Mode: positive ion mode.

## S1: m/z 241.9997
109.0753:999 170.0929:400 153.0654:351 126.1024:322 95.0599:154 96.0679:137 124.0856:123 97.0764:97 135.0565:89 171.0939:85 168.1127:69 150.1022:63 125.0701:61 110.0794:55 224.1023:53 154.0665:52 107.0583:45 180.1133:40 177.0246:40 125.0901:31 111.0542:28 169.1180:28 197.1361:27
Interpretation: No confident formula. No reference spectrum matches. Retention 13 s.

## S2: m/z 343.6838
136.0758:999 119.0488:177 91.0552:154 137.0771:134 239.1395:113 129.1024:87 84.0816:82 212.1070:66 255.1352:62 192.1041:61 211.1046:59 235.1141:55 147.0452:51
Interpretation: Small ions: 136.0758 C8H10NO+, 129.1024 C6H13N2O+. Commonly read as 136.0758 (tyrosine immonium), though other structures fit. No confident formula. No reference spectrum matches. Retention 74 s.

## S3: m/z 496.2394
496.2365:999[C20H35N5NaO8+ precursor] 479.2101:468[C20H32N4NaO8+] 407.2273:381 336.1904:280 382.1961:200 155.0406:192 367.1932:166 278.1844:151[C13H25N3NaO2+] 390.1990:147 480.2204:142[C20H33N4NaO8+•] 364.1867:127[C18H26N3O5+] 201.1236:125[C9H17N2O3+] 408.2327:107 350.1686:97[C15H25N3NaO5+] 250.1157:88[C10H17N3NaO3+] 269.1095:72[C7H17N4O7+] 381.2177:67 207.1483:61[C12H19N2O+] 337.1909:60 279.1857:54 365.1862:51 253.1722:51 368.1955:46 252.1662:46[C8H22N5O4+] 124.0362:45[C4H7NNaO2+] 133.0580:45 389.2166:42 462.1860:42
Interpretation: Ion C20H35N5NaO8+, likely [M+Na]+ of C20H35N5O8; structure open. A better scan would help confirm this. Estimated probability 0.91. Retention 85 s.

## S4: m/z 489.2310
244.0928:999[C9H14N3O5+] 216.0980:576[C8H14N3O4+] 359.1197:418[C13H19N4O8+] 212.0929:387[C11H10N5+] 226.0823:381[C9H12N3O4+] 102.0558:319[C4H8NO2+] 199.0719:309 181.0610:265[C8H9N2O3+] 229.1190:259 246.1460:226 227.0688:203[C12H9N3O2+•] 87.0540:189 187.1056:183 84.0470:176 209.0566:173 157.0607:161[C6H9N2O3+] 166.0863:160[C9H12NO2+] 254.0798:155[C13H10N4O2+•] 171.0767:146[C7H11N2O3+] 294.1444:146[C14H20N3O4+] 358.1394:144[C18H20N3O5+] 282.0722:140[C11H12N3O6+] 185.0538:135 341.1097:134[C13H17N4O7+] 217.1003:118 385.1684:113[C11H25N6O9+] 88.0392:89[C3H6NO2+] 183.0732:86
Interpretation: [M+H]+ of C19H32N6O9; a weak lead is CCC(C)C(NC(=O)C(CC(N)=O)NC(=O)C(CCC(=O)O)NC(=O)C(N)CC(N)=O)C(=O)O or something close to it. Estimated probability 0.52. Retention 88 s.
Ranked candidates for C19H32N6O9 [M+H]+: CCC(C)C(NC(=O)C(CC(N)=O)NC(=O)C(CCC(=O)O)NC(=O)C(N)CC(N)=O)C(=O)O 25%; CC(C)CC(NC(=O)C(CC(N)=O)NC(=O)C(CCC(=O)O)NC(=O)C(N)CC(N)=O)C(=O)O (in silico) 8%; other 67%

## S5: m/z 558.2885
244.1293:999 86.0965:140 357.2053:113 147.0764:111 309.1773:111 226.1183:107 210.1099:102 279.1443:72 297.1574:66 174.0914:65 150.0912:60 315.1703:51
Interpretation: Small ions: 150.0912 C9H12NO+, 147.0764 C5H11N2O3+, 86.0965 C5H12N+. Formula candidates: C23H40N7O9+ 0.10. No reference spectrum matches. Retention 126 s.

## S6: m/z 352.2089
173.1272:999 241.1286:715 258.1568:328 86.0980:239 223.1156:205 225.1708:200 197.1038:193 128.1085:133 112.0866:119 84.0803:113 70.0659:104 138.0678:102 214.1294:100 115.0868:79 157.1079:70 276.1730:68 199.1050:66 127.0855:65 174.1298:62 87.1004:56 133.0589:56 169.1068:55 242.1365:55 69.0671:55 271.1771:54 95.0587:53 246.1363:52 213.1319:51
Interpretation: Small ions: 157.1079 C6H13N4O+, 115.0868 C5H11N2O+, 112.0866 C5H10N3+, 84.0803 C5H10N+. No confident formula. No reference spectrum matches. Retention 174 s.

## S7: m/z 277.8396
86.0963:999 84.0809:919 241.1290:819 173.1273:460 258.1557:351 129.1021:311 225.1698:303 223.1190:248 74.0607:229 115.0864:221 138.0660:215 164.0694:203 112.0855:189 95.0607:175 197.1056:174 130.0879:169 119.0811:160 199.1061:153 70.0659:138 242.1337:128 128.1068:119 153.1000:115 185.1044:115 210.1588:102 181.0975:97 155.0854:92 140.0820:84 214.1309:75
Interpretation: No confident formula. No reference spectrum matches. Retention 175 s.

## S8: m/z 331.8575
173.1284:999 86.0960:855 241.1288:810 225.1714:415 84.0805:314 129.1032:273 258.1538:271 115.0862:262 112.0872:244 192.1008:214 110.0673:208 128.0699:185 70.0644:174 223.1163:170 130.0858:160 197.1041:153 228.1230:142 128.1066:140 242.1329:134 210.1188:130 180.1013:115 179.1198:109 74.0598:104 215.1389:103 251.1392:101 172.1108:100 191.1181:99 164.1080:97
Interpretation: Small ions: 130.0858 C6H12NO2+, 128.1066 C7H14NO+, 115.0862 C5H11N2O+, 86.0960 C5H12N+, 84.0805 C5H10N+, 74.0598 C3H8NO+. Commonly read as 86.0960 (leucine or isoleucine immonium), 84.0805 (lysine or pipecolate immonium), though other structures fit. No confident formula. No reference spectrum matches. Retention 176 s.

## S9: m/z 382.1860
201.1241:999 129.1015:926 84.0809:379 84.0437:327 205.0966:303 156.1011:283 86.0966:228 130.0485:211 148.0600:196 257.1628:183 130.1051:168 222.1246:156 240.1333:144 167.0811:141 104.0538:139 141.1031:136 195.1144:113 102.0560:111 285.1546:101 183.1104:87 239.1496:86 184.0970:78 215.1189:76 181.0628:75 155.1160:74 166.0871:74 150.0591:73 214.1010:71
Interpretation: Small ions: 167.0811 C8H11N2O2+, 86.0966 C5H12N+, 84.0809 C5H10N+, 84.0437 C4H6NO+. Commonly read as 86.0966 (leucine or isoleucine immonium), 84.0809 (lysine or pipecolate immonium), 84.0437 (glutamate or glutamine fragment), though other structures fit. No confident formula. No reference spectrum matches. Retention 177 s.

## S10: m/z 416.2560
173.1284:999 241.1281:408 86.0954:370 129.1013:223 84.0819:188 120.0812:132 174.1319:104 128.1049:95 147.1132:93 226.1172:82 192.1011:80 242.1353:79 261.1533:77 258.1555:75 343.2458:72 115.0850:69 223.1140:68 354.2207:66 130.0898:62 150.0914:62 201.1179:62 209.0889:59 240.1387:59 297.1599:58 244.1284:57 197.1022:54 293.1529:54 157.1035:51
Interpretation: Small ions: 173.1284 C8H17N2O2+, 150.0914 C9H12NO+, 147.1132 C6H15N2O2+, 120.0812 C8H10N+. No confident formula. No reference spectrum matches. Retention 178 s.

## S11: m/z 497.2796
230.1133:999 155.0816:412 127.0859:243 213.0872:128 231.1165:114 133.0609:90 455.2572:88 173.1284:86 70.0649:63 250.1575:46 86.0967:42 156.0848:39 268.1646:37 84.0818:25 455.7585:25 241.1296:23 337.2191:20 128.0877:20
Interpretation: Small ions: 173.1284 C8H17N2O2+, 155.0816 C7H11N2O2+, 70.0649 C4H8N+. Formula candidates: C24H41N4O5S+ 0.46. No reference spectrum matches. Retention 181 s.

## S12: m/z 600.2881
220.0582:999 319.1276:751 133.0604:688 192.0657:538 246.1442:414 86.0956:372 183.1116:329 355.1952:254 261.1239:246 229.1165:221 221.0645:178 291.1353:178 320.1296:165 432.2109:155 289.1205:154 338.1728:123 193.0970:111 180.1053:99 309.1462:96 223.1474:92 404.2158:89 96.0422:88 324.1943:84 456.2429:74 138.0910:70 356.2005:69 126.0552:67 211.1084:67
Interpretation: Small ions: 138.0910 C8H12NO+, 126.0552 C6H8NO2+. No confident formula. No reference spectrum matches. Retention 185 s.

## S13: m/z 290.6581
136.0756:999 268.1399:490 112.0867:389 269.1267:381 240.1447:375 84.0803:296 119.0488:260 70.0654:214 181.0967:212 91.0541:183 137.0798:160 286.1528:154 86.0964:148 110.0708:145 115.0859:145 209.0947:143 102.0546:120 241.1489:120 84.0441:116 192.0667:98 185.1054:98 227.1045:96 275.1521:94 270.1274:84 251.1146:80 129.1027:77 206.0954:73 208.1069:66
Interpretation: Small ions: 86.0964 C5H12N+, 84.0803 C5H10N+, 84.0441 C4H6NO+, 70.0654 C4H8N+. Commonly read as 84.0803 (lysine or pipecolate immonium), 70.0654 (proline immonium), though other structures fit. No confident formula. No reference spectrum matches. Retention 188 s.

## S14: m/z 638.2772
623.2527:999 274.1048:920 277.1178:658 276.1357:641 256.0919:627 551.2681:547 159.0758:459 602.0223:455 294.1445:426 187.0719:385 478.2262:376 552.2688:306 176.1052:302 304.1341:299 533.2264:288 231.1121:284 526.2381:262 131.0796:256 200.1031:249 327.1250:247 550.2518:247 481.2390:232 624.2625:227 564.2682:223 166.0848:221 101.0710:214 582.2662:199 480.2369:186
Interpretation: Small ions: 159.0758 C6H11N2O3+, 101.0710 C4H9N2O+. No confident formula. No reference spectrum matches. Retention 192 s.

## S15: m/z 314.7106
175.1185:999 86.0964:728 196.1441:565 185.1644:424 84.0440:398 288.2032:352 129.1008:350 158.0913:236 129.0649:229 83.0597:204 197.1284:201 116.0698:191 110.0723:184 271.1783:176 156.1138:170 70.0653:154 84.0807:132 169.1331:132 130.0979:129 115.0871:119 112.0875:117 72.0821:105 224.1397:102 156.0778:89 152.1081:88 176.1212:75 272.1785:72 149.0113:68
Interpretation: Small ions: 86.0964 C5H12N+, 84.0807 C5H10N+, 84.0440 C4H6NO+, 83.0597 C4H7N2+, 70.0653 C4H8N+. Commonly read as 86.0964 (leucine or isoleucine immonium), 84.0440 (glutamate or glutamine fragment), 70.0653 (proline immonium), though other structures fit. No confident formula. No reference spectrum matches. Retention 195 s.

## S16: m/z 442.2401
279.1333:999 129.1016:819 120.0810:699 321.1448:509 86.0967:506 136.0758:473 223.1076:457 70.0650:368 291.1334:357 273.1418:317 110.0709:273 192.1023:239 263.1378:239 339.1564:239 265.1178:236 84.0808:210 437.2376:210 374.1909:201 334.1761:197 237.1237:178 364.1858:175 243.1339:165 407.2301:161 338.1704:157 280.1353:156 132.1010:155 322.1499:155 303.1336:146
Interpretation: Small ions: 136.0758 C8H10NO+, 120.0810 C8H10N+, 110.0709 C5H8N3+, 86.0967 C5H12N+, 84.0808 C5H10N+, 70.0650 C4H8N+. Commonly read as 136.0758 (tyrosine immonium), 120.0810 (phenylalanine immonium), 110.0709 (histidine immonium), though other structures fit. No confident formula. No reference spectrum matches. Retention 212 s.

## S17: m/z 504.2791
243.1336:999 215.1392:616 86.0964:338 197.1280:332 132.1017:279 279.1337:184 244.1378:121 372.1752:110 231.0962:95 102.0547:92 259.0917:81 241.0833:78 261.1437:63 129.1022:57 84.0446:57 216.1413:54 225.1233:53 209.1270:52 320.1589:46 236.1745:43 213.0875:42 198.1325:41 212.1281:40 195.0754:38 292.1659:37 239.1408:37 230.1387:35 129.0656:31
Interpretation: Small ions: 132.1017 C6H14NO2+, 129.1022 C6H13N2O+, 102.0547 C4H8NO2+, 86.0964 C5H12N+, 84.0446 C4H6NO+. Commonly read as 86.0964 (leucine or isoleucine immonium), though other structures fit. No confident formula. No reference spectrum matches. Retention 214 s.

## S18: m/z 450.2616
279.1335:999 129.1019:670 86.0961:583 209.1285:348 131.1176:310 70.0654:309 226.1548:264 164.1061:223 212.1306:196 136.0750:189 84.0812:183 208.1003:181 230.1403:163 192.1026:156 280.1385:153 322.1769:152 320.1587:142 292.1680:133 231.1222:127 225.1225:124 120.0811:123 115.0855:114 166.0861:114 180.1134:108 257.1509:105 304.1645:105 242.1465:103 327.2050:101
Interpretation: Small ions: 131.1176 C6H15N2O+, 129.1019 C6H13N2O+, 120.0811 C8H10N+, 86.0961 C5H12N+, 84.0812 C5H10N+, 70.0654 C4H8N+. Commonly read as 86.0961 (leucine or isoleucine immonium), 84.0812 (lysine or pipecolate immonium), 70.0654 (proline immonium), though other structures fit. No confident formula. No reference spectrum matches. Retention 215 s.

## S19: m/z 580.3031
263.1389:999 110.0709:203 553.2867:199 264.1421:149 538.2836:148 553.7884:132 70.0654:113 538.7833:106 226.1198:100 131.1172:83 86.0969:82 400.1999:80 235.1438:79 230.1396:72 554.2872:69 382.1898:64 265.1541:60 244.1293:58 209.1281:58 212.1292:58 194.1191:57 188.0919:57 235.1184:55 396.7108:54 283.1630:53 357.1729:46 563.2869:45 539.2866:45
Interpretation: Small ions: 110.0709 C5H8N3+, 86.0969 C5H12N+, 70.0654 C4H8N+. Commonly read as 110.0709 (histidine immonium), though other structures fit. No confident formula. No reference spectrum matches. Retention 218 s.

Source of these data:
Source given for the study: food metagenome
Acquired on: maXis
Preparation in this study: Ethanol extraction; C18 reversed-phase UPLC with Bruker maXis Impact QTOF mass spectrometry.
Method: C18 RP-UPLC, Bruker maXis Impact QTOF
Material: food
Extract: ethanol
Project: ONR - Human Diet - QTOF
